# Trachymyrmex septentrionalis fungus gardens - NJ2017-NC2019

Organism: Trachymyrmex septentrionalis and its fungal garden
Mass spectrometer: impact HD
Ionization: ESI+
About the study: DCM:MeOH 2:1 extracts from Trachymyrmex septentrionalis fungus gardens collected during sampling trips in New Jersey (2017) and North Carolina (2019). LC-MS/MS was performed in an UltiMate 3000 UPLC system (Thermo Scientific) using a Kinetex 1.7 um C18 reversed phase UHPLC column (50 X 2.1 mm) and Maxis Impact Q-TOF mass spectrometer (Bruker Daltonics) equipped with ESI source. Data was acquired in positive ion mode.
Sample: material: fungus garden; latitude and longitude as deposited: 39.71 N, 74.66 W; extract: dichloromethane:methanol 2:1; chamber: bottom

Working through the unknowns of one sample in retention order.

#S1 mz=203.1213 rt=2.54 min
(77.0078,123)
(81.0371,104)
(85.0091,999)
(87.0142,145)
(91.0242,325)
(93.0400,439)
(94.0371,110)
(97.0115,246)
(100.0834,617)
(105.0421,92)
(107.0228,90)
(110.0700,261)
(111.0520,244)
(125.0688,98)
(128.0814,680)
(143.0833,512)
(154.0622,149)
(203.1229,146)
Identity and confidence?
No confident formula. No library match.

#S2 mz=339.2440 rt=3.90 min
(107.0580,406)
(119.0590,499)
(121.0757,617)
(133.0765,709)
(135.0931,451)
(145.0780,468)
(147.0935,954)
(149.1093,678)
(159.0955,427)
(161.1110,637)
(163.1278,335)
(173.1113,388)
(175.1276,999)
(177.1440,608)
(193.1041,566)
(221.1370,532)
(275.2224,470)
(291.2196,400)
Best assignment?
Fragments with one fitting formula: 121.0757 C7H9N2+. No confident formula. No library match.

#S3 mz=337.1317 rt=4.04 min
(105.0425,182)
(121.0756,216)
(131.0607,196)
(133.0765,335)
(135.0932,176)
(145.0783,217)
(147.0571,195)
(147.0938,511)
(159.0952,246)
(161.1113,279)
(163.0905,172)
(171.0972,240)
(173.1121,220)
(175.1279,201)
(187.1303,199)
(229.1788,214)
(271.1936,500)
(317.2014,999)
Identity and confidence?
Fragments with one fitting formula: 133.0765 C8H9N2+, 131.0607 C8H7N2+, 121.0756 C7H9N2+. No confident formula. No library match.

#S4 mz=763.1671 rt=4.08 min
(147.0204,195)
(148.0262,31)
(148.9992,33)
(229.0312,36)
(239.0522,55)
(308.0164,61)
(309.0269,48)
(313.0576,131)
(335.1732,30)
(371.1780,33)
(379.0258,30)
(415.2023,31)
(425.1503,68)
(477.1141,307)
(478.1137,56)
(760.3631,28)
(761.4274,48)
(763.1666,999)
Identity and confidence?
No confident formula. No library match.

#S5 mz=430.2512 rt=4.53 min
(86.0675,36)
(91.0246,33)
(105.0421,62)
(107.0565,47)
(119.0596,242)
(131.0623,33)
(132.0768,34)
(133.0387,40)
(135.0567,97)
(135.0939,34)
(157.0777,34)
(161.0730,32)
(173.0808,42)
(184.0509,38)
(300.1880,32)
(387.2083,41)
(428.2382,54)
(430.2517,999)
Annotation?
Fragments with one fitting formula: 173.0808 C8H13O4+. No confident formula. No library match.

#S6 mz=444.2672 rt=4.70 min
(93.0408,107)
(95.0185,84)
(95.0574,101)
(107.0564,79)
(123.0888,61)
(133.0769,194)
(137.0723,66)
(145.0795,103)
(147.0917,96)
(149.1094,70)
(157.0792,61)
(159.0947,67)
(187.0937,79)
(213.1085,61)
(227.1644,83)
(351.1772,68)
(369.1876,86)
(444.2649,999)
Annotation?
Fragments with one fitting formula: 147.0917 C9H11N2+. No confident formula. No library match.

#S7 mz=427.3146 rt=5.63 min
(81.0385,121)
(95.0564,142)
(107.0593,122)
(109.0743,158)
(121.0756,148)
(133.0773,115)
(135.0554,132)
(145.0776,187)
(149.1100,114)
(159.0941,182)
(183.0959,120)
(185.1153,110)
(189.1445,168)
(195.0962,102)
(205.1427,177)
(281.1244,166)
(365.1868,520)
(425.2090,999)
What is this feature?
Fragments with one fitting formula: 121.0756 C7H9N2+. No confident formula. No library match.

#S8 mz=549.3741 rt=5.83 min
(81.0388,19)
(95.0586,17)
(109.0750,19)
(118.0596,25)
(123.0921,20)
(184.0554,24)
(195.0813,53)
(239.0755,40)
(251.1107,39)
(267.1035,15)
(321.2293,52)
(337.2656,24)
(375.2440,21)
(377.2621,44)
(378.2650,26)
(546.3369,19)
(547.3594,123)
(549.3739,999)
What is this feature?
Fragments with one fitting formula: 123.0921 C7H11N2+. No confident formula. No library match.

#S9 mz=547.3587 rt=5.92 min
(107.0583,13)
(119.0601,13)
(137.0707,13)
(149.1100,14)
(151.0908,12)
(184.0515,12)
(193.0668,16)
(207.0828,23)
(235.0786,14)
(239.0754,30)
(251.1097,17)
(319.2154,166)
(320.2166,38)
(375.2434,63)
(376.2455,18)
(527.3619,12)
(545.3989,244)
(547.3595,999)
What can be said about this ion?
Fragments with one fitting formula: 137.0707 C7H9N2O+, 119.0601 C7H7N2+. No confident formula. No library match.

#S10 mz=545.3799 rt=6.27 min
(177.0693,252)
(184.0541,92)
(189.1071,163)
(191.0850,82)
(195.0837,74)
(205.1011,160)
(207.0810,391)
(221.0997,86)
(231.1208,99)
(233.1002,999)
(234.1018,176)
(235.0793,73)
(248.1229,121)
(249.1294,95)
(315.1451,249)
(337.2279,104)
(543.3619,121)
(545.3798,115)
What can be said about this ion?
No confident formula. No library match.

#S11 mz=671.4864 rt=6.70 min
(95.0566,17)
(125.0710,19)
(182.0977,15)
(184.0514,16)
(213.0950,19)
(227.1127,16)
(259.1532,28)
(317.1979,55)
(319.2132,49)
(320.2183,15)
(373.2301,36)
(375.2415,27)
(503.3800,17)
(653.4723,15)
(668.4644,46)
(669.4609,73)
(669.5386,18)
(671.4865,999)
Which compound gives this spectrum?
Fragments with one fitting formula: 125.0710 C6H9N2O+. No confident formula. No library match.

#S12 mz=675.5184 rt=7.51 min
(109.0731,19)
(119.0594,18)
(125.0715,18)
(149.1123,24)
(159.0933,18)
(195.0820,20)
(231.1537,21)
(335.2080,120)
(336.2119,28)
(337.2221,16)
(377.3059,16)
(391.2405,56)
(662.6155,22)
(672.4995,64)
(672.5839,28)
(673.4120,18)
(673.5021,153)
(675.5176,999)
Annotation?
No confident formula. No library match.
